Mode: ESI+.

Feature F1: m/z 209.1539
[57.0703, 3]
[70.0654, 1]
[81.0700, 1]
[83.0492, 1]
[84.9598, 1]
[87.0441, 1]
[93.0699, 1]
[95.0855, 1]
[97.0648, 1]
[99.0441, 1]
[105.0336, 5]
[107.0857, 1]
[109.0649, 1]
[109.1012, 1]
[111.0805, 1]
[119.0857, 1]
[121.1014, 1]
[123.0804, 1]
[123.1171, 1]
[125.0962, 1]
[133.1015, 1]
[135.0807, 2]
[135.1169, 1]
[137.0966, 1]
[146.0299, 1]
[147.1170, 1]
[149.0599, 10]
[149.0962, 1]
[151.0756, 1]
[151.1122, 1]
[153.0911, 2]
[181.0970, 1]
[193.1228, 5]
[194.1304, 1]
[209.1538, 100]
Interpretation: Tentative composition C13H21O2+. Observed at 4.5 min.
Peaks:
  57.0703 = C4H9+ (C9H12O2 lost)
  81.0700 = C6H9+ (C7H12O2 lost)
  83.0492 = C5H7O+ (C8H14O lost)
  87.0441 = C4H7O2+ (C9H14 lost)
  93.0699 = C7H9+ (C6H12O2 lost)
  95.0855 = C7H11+ (C6H10O2 lost)
  97.0648 = C6H9O+ (C7H12O lost)
  99.0441 = C5H7O2+ (C8H14 lost)
  105.0336 = C7H5O+ (C6H16O lost)
  107.0857 = C8H11+ (C5H10O2 lost)
  109.0649 = C7H9O+ (C6H12O lost)
  109.1012 = C8H13+ (C5H8O2 lost)
  111.0805 = C7H11O+ (C6H10O lost)
  119.0857 = C9H11+ (C4H10O2 lost)
  121.1014 = C9H13+ (C4H8O2 lost)
  123.0804 = C8H11O+ (C5H10O lost)
  123.1171 = C9H15+ (C4H6O2 lost)
  125.0962 = C8H13O+ (C5H8O lost)
  133.1015 = C10H13+ (C3H8O2 lost)
  135.0807 = C9H11O+ (C4H10O lost)
  135.1169 = C10H15+ (C3H6O2 lost)
  137.0966 = C9H13O+ (C4H8O lost)
  147.1170 = C11H15+ (C2H6O2 lost)
  149.0962 = C10H13O+ (C3H8O lost)
  151.0756 = C9H11O2+ (C4H10 lost)
  151.1122 = C10H15O+ (C3H6O lost)
  153.0911 = C9H13O2+ (C4H8 lost)
  193.1228 = C12H17O2+ (CH4 lost)
  209.1538 = precursor

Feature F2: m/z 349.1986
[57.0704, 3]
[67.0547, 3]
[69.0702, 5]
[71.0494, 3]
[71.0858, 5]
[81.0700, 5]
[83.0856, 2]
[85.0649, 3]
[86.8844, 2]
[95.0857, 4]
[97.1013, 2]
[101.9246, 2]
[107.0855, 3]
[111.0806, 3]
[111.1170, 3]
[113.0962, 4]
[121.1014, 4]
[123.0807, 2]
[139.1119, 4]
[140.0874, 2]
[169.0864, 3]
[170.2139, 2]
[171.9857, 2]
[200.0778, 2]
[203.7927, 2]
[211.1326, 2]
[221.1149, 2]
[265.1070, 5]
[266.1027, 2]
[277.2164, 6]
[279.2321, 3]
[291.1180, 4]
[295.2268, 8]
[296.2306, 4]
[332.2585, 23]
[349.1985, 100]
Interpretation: Likely formula C18H30O5 ([M+Na]+, ion C18H30NaO5+). This scan alone may not settle the call. Observed at 4.5 min.
Peaks:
  57.0704 = C4H9+
  67.0547 = C5H7+
  69.0702 = C5H9+
  71.0494 = C4H7O+
  71.0858 = C5H11+
  81.0700 = C6H9+
  83.0856 = C6H11+
  85.0649 = C5H9O+
  95.0857 = C7H11+
  97.1013 = C7H13+
  107.0855 = C8H11+
  111.0806 = C7H11O+
  111.1170 = C8H15+
  113.0962 = C7H13O+
  121.1014 = C9H13+
  123.0807 = C8H11O+
  139.1119 = C9H15O+
  169.0864 = C9H13O3+ (C9H17NaO2 lost)
  211.1326 = C12H19O3+ (C6H11NaO2 lost)
  221.1149 = C11H18NaO3+ (C7H12O2 lost)
  349.1985 = precursor

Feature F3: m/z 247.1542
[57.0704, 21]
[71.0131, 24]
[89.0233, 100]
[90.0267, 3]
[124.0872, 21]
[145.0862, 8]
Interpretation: Tentatively dibutyl (s)-malate, CCCCOC(=O)CC(O)C(=O)OCCCC (C12H22O5, [M+H]+). Likely class: Hydroxy acids and derivatives. Observed at 4.5 min.
Peaks:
  57.0704 = C4H9+ (C8H14O5 lost)
  71.0131 = C3H3O2+ (C9H20O3 lost)
  89.0233 = C3H5O3+ (C9H18O2 lost)
  145.0862 = C7H13O3+ (C5H10O2 lost)
Ranked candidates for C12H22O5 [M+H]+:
  0.67 dibutyl (s)-malate, CCCCOC(=O)CC(O)C(=O)OCCCC
  0.33 something else

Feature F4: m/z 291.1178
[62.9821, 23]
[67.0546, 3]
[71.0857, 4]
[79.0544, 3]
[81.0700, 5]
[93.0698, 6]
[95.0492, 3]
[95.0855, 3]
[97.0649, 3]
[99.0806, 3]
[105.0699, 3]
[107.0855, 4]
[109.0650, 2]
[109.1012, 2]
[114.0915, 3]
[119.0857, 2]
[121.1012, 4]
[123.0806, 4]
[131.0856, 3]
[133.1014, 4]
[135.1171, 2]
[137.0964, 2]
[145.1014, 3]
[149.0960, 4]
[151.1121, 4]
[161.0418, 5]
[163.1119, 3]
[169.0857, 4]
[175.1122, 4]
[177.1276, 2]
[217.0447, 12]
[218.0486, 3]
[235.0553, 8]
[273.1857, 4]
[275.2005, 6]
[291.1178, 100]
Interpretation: Neutral losses: C4H8 to 235.0553. Low-mass fragments fit 163.1119 C11H15O+, 151.1121 C10H15O+, 145.1014 C11H13+, 137.0964 C9H13O+, 135.1171 C10H15+, 133.1014 C10H13+, 131.0856 C10H11+, 123.0806 C8H11O+, 121.1012 C9H13+, 119.0857 C9H11+, 114.0915 C6H12NO+, 109.1012 C8H13+, 109.0650 C7H9O+, 107.0855 C8H11+, 105.0699 C8H9+, 99.0806 C6H11O+, 97.0649 C6H9O+, 95.0855 C7H11+, 95.0492 C6H7O+, 93.0698 C7H9+, 81.0700 C6H9+, 79.0544 C6H7+, 71.0857 C5H11+, 67.0546 C5H7+. No confident formula. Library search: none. Observed at 4.5 min.

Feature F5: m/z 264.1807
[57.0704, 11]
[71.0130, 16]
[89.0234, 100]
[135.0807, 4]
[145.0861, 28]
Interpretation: Likely dibutyl (s)-malate, CCCCOC(=O)CC(O)C(=O)OCCCC (C12H22O5, [M+NH4]+). Observed at 4.5 min.
Peaks:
  57.0704 = C4H9+ (piece *CCCC)
  71.0130 = C3H3O2+ (C9H23NO3 lost)
  89.0234 = C3H5O3+ (C9H21NO2 lost)
  135.0807 = C9H11O+ (C3H15NO4 lost)
  145.0861 = C7H13O3+ (C5H13NO2 lost)
Ranked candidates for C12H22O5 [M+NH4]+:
  0.73 dibutyl (s)-malate, CCCCOC(=O)CC(O)C(=O)OCCCC
  0.27 something else

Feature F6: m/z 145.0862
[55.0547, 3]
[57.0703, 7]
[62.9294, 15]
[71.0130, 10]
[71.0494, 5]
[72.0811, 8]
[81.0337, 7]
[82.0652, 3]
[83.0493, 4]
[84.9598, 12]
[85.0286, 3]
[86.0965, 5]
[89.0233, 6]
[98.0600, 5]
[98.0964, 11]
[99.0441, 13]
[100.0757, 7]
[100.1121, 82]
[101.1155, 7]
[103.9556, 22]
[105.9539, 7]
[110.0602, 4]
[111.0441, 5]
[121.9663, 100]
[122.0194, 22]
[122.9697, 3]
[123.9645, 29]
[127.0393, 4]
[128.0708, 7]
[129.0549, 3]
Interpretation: Tentative composition C7H13O3+. This spectrum alone may not be enough to confirm it. Much of the strong signal is not assigned to this ion. Observed at 4.5 min.

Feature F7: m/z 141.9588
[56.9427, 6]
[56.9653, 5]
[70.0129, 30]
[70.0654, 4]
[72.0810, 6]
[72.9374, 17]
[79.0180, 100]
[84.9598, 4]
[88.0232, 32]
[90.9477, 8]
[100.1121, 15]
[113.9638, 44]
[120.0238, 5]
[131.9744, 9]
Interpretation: Reads as iron adduct ion (FeC3H4NO2+). This scan alone may not settle the call. Observed at 4.5 min.

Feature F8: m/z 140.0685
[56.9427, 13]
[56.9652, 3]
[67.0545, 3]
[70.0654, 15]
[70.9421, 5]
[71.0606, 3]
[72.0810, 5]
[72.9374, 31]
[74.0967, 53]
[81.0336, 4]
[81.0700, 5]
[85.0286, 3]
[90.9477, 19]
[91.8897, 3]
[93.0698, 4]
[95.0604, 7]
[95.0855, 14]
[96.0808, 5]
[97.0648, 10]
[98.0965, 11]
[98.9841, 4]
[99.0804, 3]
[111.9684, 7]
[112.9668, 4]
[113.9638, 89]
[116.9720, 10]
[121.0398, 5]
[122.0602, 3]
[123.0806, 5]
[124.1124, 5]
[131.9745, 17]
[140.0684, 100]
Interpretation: Low-mass fragments fit 95.0604 C5H7N2+, 72.0810 C4H10N+, 70.0654 C4H8N+. Commonly read as 70.0654 (proline immonium), though other structures fit. No confident formula. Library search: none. Observed at 4.5 min.

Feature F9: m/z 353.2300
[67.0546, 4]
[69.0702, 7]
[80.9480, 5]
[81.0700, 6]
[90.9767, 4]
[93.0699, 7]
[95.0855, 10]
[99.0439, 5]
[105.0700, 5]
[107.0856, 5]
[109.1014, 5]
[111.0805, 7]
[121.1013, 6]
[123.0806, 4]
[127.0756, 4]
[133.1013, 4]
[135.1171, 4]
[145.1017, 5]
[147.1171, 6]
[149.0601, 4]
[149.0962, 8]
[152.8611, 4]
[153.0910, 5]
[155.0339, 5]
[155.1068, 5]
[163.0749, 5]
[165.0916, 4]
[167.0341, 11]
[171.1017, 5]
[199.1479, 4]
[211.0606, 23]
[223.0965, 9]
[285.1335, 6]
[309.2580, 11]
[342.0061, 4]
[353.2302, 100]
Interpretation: Tentative composition C18H34NaO5+. This ion alone may not settle the call. Observed at 4.5 min.
Peaks:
  67.0546 = C5H7+
  69.0702 = C5H9+
  81.0700 = C6H9+
  93.0699 = C7H9+
  95.0855 = C7H11+
  99.0439 = C5H7O2+
  105.0700 = C8H9+
  107.0856 = C8H11+
  109.1014 = C8H13+
  111.0805 = C7H11O+
  121.1013 = C9H13+
  123.0806 = C8H11O+
  127.0756 = C7H11O2+
  133.1013 = C10H13+
  135.1171 = C10H15+
  145.1017 = C11H13+
  147.1171 = C11H15+
  149.0601 = C9H9O2+
  149.0962 = C10H13O+
  153.0910 = C9H13O2+
  155.1068 = C9H15O2+ (C9H19NaO3 lost)
  163.0749 = C10H11O2+ (C8H23NaO3 lost)
  165.0916 = C10H13O2+ (C8H21NaO3 lost)
  171.1017 = C9H15O3+ (C9H19NaO2 lost)
  199.1479 = C15H19+ (C3H15NaO5 lost)
  353.2302 = precursor

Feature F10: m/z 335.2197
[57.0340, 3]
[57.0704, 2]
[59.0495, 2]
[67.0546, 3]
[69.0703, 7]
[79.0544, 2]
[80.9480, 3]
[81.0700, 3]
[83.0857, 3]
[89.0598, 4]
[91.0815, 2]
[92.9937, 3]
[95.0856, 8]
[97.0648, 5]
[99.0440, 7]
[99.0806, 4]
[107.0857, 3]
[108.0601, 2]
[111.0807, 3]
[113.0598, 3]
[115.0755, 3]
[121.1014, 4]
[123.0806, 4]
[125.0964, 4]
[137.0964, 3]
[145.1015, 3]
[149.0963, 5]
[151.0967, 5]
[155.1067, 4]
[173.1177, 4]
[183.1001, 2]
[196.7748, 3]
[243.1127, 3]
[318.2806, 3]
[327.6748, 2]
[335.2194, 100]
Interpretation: Tentative composition C18H32NaO4+. This scan alone may not settle the call. Observed at 4.5 min.
Peaks:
  57.0340 = C3H5O+
  57.0704 = C4H9+
  59.0495 = C3H7O+
  67.0546 = C5H7+
  69.0703 = C5H9+
  79.0544 = C6H7+
  81.0700 = C6H9+
  83.0857 = C6H11+
  95.0856 = C7H11+
  97.0648 = C6H9O+
  99.0440 = C5H7O2+
  99.0806 = C6H11O+
  107.0857 = C8H11+
  111.0807 = C7H11O+
  113.0598 = C6H9O2+
  115.0755 = C6H11O2+
  121.1014 = C9H13+
  123.0806 = C8H11O+
  125.0964 = C8H13O+
  137.0964 = C9H13O+ (C9H19NaO3 lost)
  145.1015 = C11H13+ (C7H19NaO4 lost)
  149.0963 = C10H13O+ (C8H19NaO3 lost)
  151.0967 = C6H15O4+ (C12H17Na lost)
  155.1067 = C9H15O2+ (C9H17NaO2 lost)
  173.1177 = C9H17O3+ (C9H15NaO lost)
  183.1001 = C8H16NaO3+ (C10H16O lost)
  335.2194 = precursor

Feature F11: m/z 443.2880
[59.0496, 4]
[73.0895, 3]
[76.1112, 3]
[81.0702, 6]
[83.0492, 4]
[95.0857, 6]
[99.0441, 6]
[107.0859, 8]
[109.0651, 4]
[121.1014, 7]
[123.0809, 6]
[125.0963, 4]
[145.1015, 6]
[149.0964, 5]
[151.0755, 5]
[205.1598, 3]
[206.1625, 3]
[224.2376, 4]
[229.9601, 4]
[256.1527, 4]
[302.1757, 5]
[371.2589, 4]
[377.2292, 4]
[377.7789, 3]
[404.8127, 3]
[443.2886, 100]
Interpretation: Likely formula C24H40N2O4 ([M+Na]+, ion C24H40N2NaO4+). This ion alone may not settle the call. Observed at 4.5 min.
Peaks:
  59.0496 = C3H7O+
  81.0702 = C6H9+
  83.0492 = C5H7O+
  95.0857 = C7H11+
  99.0441 = C5H7O2+
  107.0859 = C8H11+
  109.0651 = C7H9O+
  121.1014 = C9H13+
  123.0809 = C8H11O+
  125.0963 = C8H13O+
  145.1015 = C11H13+
  149.0964 = C10H13O+
  151.0755 = C9H11O2+
  205.1598 = C14H21O+
  224.2376 = C15H30N+
  256.1527 = C11H23NNaO4+ (C13H17N lost)
  302.1757 = C18H24NO3+ (C6H16NNaO lost)
  371.2589 = C24H35O3+ (H5N2NaO lost)
  443.2886 = precursor

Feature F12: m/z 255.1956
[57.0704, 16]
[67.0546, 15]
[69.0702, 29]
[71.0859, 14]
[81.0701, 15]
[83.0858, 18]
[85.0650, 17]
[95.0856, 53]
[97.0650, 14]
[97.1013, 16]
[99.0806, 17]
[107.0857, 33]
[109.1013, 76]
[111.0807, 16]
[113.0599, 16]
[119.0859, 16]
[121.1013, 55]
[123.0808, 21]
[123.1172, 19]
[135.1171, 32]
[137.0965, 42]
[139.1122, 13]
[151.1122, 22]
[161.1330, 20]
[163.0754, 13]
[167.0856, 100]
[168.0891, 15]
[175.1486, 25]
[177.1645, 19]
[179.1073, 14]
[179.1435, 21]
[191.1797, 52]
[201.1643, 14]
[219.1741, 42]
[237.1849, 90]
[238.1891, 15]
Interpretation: Likely formula C15H26O3 ([M+H]+, ion C15H27O3+). Observed at 4.6 min.
Peaks:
  57.0704 = C4H9+ (C11H18O3 lost)
  67.0546 = C5H7+ (C10H20O3 lost)
  69.0702 = C5H9+ (C10H18O3 lost)
  71.0859 = C5H11+ (C10H16O3 lost)
  81.0701 = C6H9+ (C9H18O3 lost)
  83.0858 = C6H11+ (C9H16O3 lost)
  85.0650 = C5H9O+ (C10H18O2 lost)
  95.0856 = C7H11+ (C8H16O3 lost)
  97.0650 = C6H9O+ (C9H18O2 lost)
  97.1013 = C7H13+ (C8H14O3 lost)
  99.0806 = C6H11O+ (C9H16O2 lost)
  107.0857 = C8H11+ (C7H16O3 lost)
  109.1013 = C8H13+ (C7H14O3 lost)
  111.0807 = C7H11O+ (C8H16O2 lost)
  113.0599 = C6H9O2+ (C9H18O lost)
  119.0859 = C9H11+ (C6H16O3 lost)
  121.1013 = C9H13+ (C6H14O3 lost)
  123.0808 = C8H11O+ (C7H16O2 lost)
  123.1172 = C9H15+ (C6H12O3 lost)
  135.1171 = C10H15+ (C5H12O3 lost)
  137.0965 = C9H13O+ (C6H14O2 lost)
  139.1122 = C9H15O+ (C6H12O2 lost)
  151.1122 = C10H15O+ (C5H12O2 lost)
  161.1330 = C12H17+ (C3H10O3 lost)
  175.1486 = C13H19+ (C2H8O3 lost)
  177.1645 = C13H21+ (C2H6O3 lost)
  179.1435 = C12H19O+ (C3H8O2 lost)
  191.1797 = C14H23+ (CH2O2 + H2O lost)
  201.1643 = C15H21+ (3 H2O lost)
  219.1741 = C15H23O+ (2 H2O lost)
  237.1849 = C15H25O2+ (H2O lost)

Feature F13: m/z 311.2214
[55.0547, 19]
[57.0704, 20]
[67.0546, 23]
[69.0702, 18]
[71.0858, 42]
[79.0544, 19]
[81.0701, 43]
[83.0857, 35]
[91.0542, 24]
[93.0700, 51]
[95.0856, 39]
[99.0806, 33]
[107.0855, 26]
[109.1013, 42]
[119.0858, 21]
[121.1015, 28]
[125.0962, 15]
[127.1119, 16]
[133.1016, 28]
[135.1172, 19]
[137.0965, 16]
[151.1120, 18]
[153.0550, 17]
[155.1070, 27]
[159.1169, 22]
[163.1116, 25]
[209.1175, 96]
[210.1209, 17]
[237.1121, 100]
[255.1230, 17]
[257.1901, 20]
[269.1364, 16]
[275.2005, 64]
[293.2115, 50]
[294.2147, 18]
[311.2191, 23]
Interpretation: The ion is C18H31O4+. Likely class: Fatty Acyls. Observed at 4.6 min.
Peaks:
  55.0547 = C4H7+
  57.0704 = C4H9+
  67.0546 = C5H7+
  69.0702 = C5H9+
  71.0858 = C5H11+
  79.0544 = C6H7+
  81.0701 = C6H9+
  83.0857 = C6H11+
  91.0542 = C7H7+
  93.0700 = C7H9+
  95.0856 = C7H11+
  99.0806 = C6H11O+
  107.0855 = C8H11+
  109.1013 = C8H13+
  119.0858 = C9H11+ (C9H20O4 lost)
  121.1015 = C9H13+ (C9H18O4 lost)
  125.0962 = C8H13O+ (C10H18O3 lost)
  127.1119 = C8H15O+ (C10H16O3 lost)
  133.1016 = C10H13+ (C8H18O4 lost)
  135.1172 = C10H15+ (C8H16O4 lost)
  137.0965 = C9H13O+ (C9H18O3 lost)
  151.1120 = C10H15O+ (C8H16O3 lost)
  153.0550 = C8H9O3+ (C10H22O lost)
  155.1070 = C9H15O2+ (C9H16O2 lost)
  159.1169 = C12H15+ (C6H16O4 lost)
  163.1116 = C11H15O+ (C7H16O3 lost)
  209.1175 = C12H17O3+ (C6H14O lost)
  257.1901 = C18H25O+ (3 H2O lost)
  275.2005 = C18H27O2+ (2 H2O lost)
  293.2115 = C18H29O3+ (H2O lost)
  311.2191 = precursor

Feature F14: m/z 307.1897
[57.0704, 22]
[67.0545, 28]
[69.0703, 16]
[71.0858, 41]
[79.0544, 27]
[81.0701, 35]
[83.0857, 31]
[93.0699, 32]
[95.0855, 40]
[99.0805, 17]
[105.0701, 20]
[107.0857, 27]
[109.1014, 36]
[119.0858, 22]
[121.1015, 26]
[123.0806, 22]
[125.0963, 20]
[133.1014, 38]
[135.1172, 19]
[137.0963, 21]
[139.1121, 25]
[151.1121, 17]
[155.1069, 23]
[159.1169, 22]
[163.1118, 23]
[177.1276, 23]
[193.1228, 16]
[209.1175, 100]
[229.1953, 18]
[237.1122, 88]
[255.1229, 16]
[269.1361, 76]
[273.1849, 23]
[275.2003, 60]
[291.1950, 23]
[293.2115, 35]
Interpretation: Tentative composition C18H27O4+. Observed at 4.6 min.
Peaks:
  57.0704 = C4H9+
  67.0545 = C5H7+
  69.0703 = C5H9+
  71.0858 = C5H11+
  79.0544 = C6H7+
  81.0701 = C6H9+
  83.0857 = C6H11+
  93.0699 = C7H9+
  95.0855 = C7H11+
  99.0805 = C6H11O+
  105.0701 = C8H9+
  107.0857 = C8H11+
  109.1014 = C8H13+ (C10H14O4 lost)
  119.0858 = C9H11+ (C9H16O4 lost)
  121.1015 = C9H13+ (C9H14O4 lost)
  123.0806 = C8H11O+ (C10H16O3 lost)
  125.0963 = C8H13O+ (C10H14O3 lost)
  133.1014 = C10H13+ (C8H14O4 lost)
  135.1172 = C10H15+ (C8H12O4 lost)
  137.0963 = C9H13O+ (C9H14O3 lost)
  139.1121 = C9H15O+ (C9H12O3 lost)
  151.1121 = C10H15O+ (C8H12O3 lost)
  155.1069 = C9H15O2+ (C9H12O2 lost)
  159.1169 = C12H15+ (C6H12O4 lost)
  163.1118 = C11H15O+ (C7H12O3 lost)
  177.1276 = C12H17O+ (C6H10O3 lost)
  193.1228 = C12H17O2+ (C6H10O2 lost)
  209.1175 = C12H17O3+ (C6H10O lost)
  229.1953 = C17H25+ (CH2O4 lost)
  237.1122 = C13H17O4+ (C5H10 lost)

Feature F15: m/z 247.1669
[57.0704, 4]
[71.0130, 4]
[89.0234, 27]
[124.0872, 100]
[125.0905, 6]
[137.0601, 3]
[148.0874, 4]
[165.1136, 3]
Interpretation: The ion is C14H24NaO2+. This ion alone may not settle the call. Observed at 4.6 min.

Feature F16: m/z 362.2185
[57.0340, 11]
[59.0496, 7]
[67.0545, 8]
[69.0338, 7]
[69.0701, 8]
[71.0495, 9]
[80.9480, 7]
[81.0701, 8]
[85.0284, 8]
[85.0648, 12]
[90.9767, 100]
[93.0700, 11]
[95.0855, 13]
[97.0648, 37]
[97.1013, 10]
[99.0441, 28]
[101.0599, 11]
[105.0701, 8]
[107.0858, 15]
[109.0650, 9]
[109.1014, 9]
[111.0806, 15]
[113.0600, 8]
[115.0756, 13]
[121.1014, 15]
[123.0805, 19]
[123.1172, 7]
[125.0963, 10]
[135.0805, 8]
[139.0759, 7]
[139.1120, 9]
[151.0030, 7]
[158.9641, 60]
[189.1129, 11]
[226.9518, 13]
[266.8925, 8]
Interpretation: Likely formula C17H28O7 ([M+NH4]+, ion C17H32NO7+). Observed at 4.6 min.
Peaks:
  57.0340 = C3H5O+
  59.0496 = C3H7O+
  67.0545 = C5H7+
  69.0338 = C4H5O+
  69.0701 = C5H9+
  71.0495 = C4H7O+
  81.0701 = C6H9+
  85.0284 = C4H5O2+
  85.0648 = C5H9O+
  93.0700 = C7H9+
  95.0855 = C7H11+
  97.0648 = C6H9O+
  97.1013 = C7H13+
  99.0441 = C5H7O2+
  101.0599 = C5H9O2+
  105.0701 = C8H9+
  107.0858 = C8H11+
  109.0650 = C7H9O+
  109.1014 = C8H13+
  111.0806 = C7H11O+
  113.0600 = C6H9O2+
  115.0756 = C6H11O2+
  121.1014 = C9H13+
  123.0805 = C8H11O+
  123.1172 = C9H15+
  125.0963 = C8H13O+
  135.0805 = C9H11O+
  139.0759 = C8H11O2+
  139.1120 = C9H15O+
  189.1129 = C9H17O4+ (C8H15NO3 lost)
